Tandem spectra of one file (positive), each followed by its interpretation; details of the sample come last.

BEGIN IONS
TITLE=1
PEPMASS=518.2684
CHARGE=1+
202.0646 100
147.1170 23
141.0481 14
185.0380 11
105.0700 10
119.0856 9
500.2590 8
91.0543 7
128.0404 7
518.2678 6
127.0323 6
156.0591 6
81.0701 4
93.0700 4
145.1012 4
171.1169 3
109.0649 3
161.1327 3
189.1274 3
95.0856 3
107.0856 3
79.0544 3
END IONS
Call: Ranked ion formulas (unconfirmed): C27H40N3O5S+ 0.75. The first would be C27H39N3O5S as [M+H]+. Assuming C27H40N3O5S+: peaks explained: 500.2590 C27H38N3O4S+, 156.0591 C6H10N3S+, 147.1170 C11H15+, 141.0481 C6H9N2S+, 127.0323 C5H7N2S+, 119.0856 C9H11+, 105.0700 C8H9+, 91.0543 C7H7+, 81.0701 C6H9+. Observed at 6.7 min.

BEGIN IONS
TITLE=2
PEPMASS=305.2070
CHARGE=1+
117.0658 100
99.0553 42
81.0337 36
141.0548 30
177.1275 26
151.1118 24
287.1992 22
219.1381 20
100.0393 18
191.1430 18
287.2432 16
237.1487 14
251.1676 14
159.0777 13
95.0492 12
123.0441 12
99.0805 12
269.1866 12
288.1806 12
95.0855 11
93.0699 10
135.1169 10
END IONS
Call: Likely formula C14H28N2O5 ([M+H]+, ion C14H29N2O5+). This scan alone may not settle the call. Estimated probability 0.86. Observed at 5.6 min.
Chance of each structure for C14H28N2O5 [M+H]+: CCCCCCCC(O)CC(=O)NC(C(=O)O)C(O)CN (in silico) 10%; something else 90%
Fragment ions: 81.0337 = C5H5O+; 93.0699 = C7H9+; 95.0492 = C6H7O+; 95.0855 = C7H11+; 99.0553 = C4H7N2O+; 99.0805 = C6H11O+; 100.0393 = C4H6NO2+; 117.0658 = C4H9N2O2+; 123.0441 = C7H7O2+; 135.1169 = C10H15+; 141.0548 = C7H9O3+; 151.1118 = C10H15O+; 177.1275 = C12H17O+; 191.1430 = C13H19O+; 269.1866 = C14H25N2O3+; 288.1806 = C14H26NO5+

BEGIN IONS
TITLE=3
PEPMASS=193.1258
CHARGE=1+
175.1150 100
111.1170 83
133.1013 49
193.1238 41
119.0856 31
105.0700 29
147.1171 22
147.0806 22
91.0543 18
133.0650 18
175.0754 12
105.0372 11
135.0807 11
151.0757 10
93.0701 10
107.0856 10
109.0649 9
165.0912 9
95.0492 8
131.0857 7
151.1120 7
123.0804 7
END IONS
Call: Likely formula C9H20O2S ([M+H]+, ion C9H21O2S+). Observed at 5.5 min.

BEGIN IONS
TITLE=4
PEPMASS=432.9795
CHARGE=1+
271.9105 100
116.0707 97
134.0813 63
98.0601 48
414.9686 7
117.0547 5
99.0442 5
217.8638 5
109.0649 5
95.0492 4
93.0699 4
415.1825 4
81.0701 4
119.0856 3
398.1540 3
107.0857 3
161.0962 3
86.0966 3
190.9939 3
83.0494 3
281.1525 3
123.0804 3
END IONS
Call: Small ions: 134.0813 C5H12NO3+, 117.0547 C5H9O3+, 116.0707 C5H10NO2+, 98.0601 C5H8NO+. Observed at 5.2 min.

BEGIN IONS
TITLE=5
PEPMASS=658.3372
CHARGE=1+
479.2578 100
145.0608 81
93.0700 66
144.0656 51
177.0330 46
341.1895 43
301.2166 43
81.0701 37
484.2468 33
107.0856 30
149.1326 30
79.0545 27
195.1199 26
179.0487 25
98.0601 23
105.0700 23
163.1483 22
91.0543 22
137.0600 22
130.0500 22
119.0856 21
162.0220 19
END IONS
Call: Small ions: 163.1483 C12H19+, 149.1326 C11H17+, 145.0608 C5H9N2O3+, 144.0656 C6H10NO3+, 137.0600 C8H9O2+, 130.0500 C5H8NO3+, 119.0856 C9H11+, 107.0856 C8H11+, 105.0700 C8H9+, 98.0601 C5H8NO+, 93.0700 C7H9+, 91.0543 C7H7+, 81.0701 C6H9+, 79.0545 C6H7+. Often a marker: 91.0543 (benzyl or tropylium); isomers are possible. Observed at 7.5 min.

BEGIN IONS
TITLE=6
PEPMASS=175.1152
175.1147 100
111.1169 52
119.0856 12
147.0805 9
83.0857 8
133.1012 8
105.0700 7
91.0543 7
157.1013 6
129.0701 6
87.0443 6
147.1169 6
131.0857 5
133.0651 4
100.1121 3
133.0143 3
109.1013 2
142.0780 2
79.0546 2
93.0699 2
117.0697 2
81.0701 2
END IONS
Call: Ion formula probably C9H19OS+. Observed at 5.4 min.

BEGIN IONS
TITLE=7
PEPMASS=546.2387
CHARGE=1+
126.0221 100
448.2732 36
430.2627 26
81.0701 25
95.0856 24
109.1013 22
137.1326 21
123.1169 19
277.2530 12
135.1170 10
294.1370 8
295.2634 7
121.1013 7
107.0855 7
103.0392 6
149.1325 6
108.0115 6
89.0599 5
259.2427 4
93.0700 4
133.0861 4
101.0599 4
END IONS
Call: Small ions: 149.1325 C11H17+, 137.1326 C10H17+, 135.1170 C10H15+, 123.1169 C9H15+, 121.1013 C9H13+, 109.1013 C8H13+, 107.0855 C8H11+, 103.0392 C4H7O3+, 95.0856 C7H11+, 89.0599 C4H9O2+, 81.0701 C6H9+. Observed at 5.7 min.

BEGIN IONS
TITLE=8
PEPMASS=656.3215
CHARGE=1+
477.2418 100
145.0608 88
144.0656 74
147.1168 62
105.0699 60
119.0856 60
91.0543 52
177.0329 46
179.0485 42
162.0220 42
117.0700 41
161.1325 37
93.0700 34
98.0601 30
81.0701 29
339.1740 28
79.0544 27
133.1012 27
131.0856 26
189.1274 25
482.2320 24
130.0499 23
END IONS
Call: Small ions: 161.1325 C12H17+, 147.1168 C11H15+, 145.0608 C5H9N2O3+, 144.0656 C6H10NO3+, 133.1012 C10H13+, 131.0856 C10H11+, 130.0499 C5H8NO3+, 119.0856 C9H11+, 117.0700 C9H9+, 105.0699 C8H9+, 98.0601 C5H8NO+, 93.0700 C7H9+, 91.0543 C7H7+, 81.0701 C6H9+, 79.0544 C6H7+. Often a marker: 91.0543 (benzyl or tropylium); isomers are possible. Observed at 7.0 min.

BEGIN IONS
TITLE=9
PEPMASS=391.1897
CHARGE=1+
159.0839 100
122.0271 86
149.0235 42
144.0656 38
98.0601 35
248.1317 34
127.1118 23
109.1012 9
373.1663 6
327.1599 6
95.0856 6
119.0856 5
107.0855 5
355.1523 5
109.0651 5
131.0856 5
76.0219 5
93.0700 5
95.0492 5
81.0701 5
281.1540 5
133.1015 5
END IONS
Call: Ranked ion formulas (unconfirmed): C17H31N2O6S+ 0.54. Assuming C17H31N2O6S+: peaks explained: 281.1540 C11H25N2O4S+, 248.1317 C11H22NO3S+, 159.0839 C8H15OS+, 149.0235 C8H5O3+, 144.0656 C6H10NO3+, 133.1015 C10H13+, 131.0856 C10H11+, 127.1118 C8H15O+, 122.0271 C3H8NO2S+, 119.0856 C9H11+, 109.1012 C8H13+, 109.0651 C7H9O+, 107.0855 C8H11+, 98.0601 C5H8NO+, 95.0856 C7H11+, 95.0492 C6H7O+, 93.0700 C7H9+, 81.0701 C6H9+, 76.0219 C2H6NS+. Observed at 5.6 min.

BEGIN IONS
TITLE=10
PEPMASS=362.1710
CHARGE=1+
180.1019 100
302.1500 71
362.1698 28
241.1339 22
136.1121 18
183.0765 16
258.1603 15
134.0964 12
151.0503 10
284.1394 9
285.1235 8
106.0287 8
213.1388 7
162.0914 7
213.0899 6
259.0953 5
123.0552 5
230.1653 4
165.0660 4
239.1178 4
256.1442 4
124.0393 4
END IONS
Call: Ion formula probably C18H24N3O5+. Estimated probability 0.64. Observed at 5.6 min.
Fragment ions: 106.0287 = C6H4NO+; 123.0552 = C6H7N2O+; 134.0964 = C9H12N+; 136.1121 = C9H14N+; 151.0503 = C7H7N2O2+; 162.0914 = C10H12NO+; 165.0660 = C8H9N2O2+; 180.1019 = C10H14NO2+; 183.0765 = C8H11N2O3+; 213.1388 = C14H17N2+; 230.1653 = C14H20N3+; 241.1339 = C15H17N2O+; 258.1603 = C15H20N3O+; 284.1394 = C16H18N3O2+; 285.1235 = C16H17N2O3+; 302.1500 = C16H20N3O3+; 362.1698 = precursor

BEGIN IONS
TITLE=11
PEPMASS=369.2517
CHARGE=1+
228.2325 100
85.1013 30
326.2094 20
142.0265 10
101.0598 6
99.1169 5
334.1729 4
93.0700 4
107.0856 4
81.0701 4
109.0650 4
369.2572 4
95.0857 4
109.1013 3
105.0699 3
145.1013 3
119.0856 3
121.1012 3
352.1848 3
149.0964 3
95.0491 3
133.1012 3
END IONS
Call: Neutral losses: C2H8NO4P to 228.2325. Small ions: 101.0598 C5H9O2+, 85.1013 C6H13+. Ranked ion formulas (unconfirmed): C16H38N2O5P+ 0.12. Observed at 7.4 min.

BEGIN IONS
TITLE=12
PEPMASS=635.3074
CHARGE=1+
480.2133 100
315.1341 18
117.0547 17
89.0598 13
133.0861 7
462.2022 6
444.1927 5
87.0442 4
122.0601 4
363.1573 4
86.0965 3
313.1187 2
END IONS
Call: Small ions: 133.0861 C6H13O3+, 117.0547 C5H9O3+, 89.0598 C4H9O2+. Ranked ion formulas (unconfirmed): C34H43N4O8+ 0.15. Observed at 6.5 min.

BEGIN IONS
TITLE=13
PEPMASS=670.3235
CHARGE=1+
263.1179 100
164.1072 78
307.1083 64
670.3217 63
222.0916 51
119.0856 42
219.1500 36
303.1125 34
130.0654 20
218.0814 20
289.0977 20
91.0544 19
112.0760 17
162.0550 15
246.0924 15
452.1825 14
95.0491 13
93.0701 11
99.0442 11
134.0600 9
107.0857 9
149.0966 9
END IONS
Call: Small ions: 164.1072 C10H14NO+, 149.0966 C10H13O+, 130.0654 C9H8N+, 119.0856 C9H11+, 112.0760 C6H10NO+, 107.0857 C8H11+, 99.0442 C5H7O2+, 95.0491 C6H7O+, 93.0701 C7H9+, 91.0544 C7H7+. Often a marker: 130.0654 (indole methylene), 91.0544 (benzyl or tropylium); isomers are possible. Observed at 7.0 min.

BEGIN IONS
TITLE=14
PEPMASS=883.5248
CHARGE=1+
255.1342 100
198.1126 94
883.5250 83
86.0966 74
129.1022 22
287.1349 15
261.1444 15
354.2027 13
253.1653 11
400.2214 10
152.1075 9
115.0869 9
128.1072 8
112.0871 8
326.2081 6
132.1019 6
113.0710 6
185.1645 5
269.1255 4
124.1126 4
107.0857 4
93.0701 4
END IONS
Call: Small ions: 152.1075 C9H14NO+, 132.1019 C6H14NO2+, 129.1022 C6H13N2O+, 128.1072 C7H14NO+, 115.0869 C5H11N2O+, 113.0710 C5H9N2O+, 112.0871 C5H10N3+, 86.0966 C5H12N+. Often a marker: 86.0966 (leucine or isoleucine immonium); isomers are possible. Observed at 6.7 min.

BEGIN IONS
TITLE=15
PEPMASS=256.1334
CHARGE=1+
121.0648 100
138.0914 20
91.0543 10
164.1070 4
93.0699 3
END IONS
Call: Tentatively N-[2-(4-hydroxyphenyl)ethyl]-2-phenylacetamide, O=C(Cc1ccccc1)NCCc1ccc(O)cc1 (C16H17NO2, [M+H]+). Estimated probability 0.67. Observed at 6.5 min.
Chance of each structure for C16H17NO2 [M+H]+: N-[2-(4-hydroxyphenyl)ethyl]-2-phenylacetamide, O=C(Cc1ccccc1)NCCc1ccc(O)cc1 67%; something else 33%
Fragment ions: 91.0543 = C7H7+; 121.0648 = C8H9O+; 138.0914 = C8H12NO+; 164.1070 = C10H14NO+

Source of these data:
Source given for the study: environmental samples
Instrument: Q Exactive
Study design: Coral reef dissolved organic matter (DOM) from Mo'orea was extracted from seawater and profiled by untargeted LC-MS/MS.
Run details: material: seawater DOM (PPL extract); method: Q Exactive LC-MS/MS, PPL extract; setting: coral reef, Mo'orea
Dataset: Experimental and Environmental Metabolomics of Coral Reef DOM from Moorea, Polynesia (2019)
